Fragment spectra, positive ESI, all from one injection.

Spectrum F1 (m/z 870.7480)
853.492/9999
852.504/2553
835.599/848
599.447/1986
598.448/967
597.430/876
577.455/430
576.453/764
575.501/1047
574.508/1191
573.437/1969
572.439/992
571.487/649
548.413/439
Ion formula probably C55H100NO6+. A better scan would help confirm this. Much of the strong signal is not assigned to this ion. Retention time: 1259 s.

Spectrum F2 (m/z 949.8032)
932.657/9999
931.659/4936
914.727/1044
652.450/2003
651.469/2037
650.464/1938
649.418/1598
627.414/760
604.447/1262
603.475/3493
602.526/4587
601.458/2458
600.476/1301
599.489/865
Ion formula probably C61H106NO6+. The selected precursor is its M+1 isotope peak. Retention time: 1302 s.

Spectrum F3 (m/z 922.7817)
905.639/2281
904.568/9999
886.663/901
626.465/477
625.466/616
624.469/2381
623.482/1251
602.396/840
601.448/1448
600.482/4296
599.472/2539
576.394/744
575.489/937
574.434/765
Ion formula probably C59H102NO6+. The selected precursor is its M+2 isotope peak. Retention time: 1257 s.

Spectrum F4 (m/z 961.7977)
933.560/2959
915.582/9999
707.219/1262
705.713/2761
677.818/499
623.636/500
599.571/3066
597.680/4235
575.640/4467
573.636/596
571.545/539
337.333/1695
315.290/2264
Ion formula probably C61H105N2O6+. Another ion of the same compound would help confirm this. Retention time: 1273 s.

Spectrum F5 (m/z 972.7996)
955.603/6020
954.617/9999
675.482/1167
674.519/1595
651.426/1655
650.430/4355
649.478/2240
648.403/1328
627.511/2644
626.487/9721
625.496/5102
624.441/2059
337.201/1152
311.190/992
Ion formula probably C63H106NO6+. Confidence 0.74. Retention time: 1258 s.
Assigned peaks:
- 337.201 C19H29O5+
- 625.496 C44H65O2+
- 626.487 C43H64NO2+
- 627.511 C44H67O2+
- 649.478 C42H65O5+
- 674.519 C44H68NO4+

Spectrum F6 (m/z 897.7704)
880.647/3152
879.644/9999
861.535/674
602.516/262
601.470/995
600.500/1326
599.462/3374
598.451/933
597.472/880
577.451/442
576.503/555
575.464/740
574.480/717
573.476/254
Ion formula probably C57H102NO6+. The selected precursor is its M+1 isotope peak. Retention time: 1268 s.

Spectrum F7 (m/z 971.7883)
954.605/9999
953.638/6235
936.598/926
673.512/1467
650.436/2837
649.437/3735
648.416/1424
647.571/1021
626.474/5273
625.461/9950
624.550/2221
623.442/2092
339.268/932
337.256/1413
Ion formula probably C63H104NO6+. The selected precursor is its M+1 isotope peak. Confidence 0.50. Retention time: 1256 s.

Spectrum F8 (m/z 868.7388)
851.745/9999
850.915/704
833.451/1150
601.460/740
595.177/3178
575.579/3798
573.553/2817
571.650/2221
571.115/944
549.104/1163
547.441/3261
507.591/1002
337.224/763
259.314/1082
Ion formula probably C55H98NO6+. Confidence 0.74. Retention time: 1293 s.
Assigned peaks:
- 507.591 C36H75+
- 547.441 C34H59O5+
- 575.579 C39H75O2+

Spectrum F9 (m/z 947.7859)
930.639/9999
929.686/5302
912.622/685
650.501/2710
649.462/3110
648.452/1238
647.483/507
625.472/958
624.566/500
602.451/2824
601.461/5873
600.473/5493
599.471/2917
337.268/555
Ion formula probably C61H104NO6+. The selected precursor is its M+1 isotope peak. Retention time: 1253 s.

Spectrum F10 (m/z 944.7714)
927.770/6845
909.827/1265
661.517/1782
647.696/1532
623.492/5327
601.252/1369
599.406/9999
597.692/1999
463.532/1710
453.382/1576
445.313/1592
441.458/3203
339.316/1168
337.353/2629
Ion formula probably C61H102NO6+. Confidence 0.74. Retention time: 1285 s.
Assigned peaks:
- 445.313 C31H41O2+
- 661.517 C44H69O4+

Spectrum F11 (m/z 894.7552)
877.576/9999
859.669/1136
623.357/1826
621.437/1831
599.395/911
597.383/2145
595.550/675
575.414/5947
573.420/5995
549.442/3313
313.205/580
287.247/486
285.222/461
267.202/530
Ion formula probably C57H100NO6+. Much of the strong signal is not assigned to this ion. Retention time: 1292 s.

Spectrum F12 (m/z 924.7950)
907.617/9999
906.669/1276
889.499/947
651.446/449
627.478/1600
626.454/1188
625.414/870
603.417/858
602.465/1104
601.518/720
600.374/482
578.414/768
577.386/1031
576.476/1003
Ion formula probably C59H104NO6+. The selected precursor is its M+2 isotope peak. Retention time: 1301 s.

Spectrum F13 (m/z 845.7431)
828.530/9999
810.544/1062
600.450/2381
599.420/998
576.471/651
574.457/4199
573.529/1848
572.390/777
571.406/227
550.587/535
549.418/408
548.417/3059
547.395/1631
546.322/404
Ion formula probably C53H98NO6+. The selected precursor is its M+1 isotope peak. Retention time: 1280 s.

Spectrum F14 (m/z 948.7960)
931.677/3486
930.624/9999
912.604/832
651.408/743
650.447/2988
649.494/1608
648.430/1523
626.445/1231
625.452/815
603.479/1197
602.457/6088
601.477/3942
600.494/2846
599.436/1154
Ion formula probably C61H106NO6+. A better scan would help confirm this. Much of the strong signal is not assigned to this ion. Retention time: 1276 s.

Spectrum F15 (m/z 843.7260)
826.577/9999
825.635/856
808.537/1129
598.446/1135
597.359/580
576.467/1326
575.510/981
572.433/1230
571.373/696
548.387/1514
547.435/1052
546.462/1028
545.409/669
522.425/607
Ion formula probably C53H96NO6+. The selected precursor is its M+1 isotope peak. Retention time: 1263 s.

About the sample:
Organism or sample type: Mus musculus
MS platform: LTQ-FT Thermo Scientific
Genotype: wild type
Method: phospholipid positive mode LC-MS, FT-ICR
Treatment: fed normal chow diet
Material: hepatocyte lipid droplets
Study: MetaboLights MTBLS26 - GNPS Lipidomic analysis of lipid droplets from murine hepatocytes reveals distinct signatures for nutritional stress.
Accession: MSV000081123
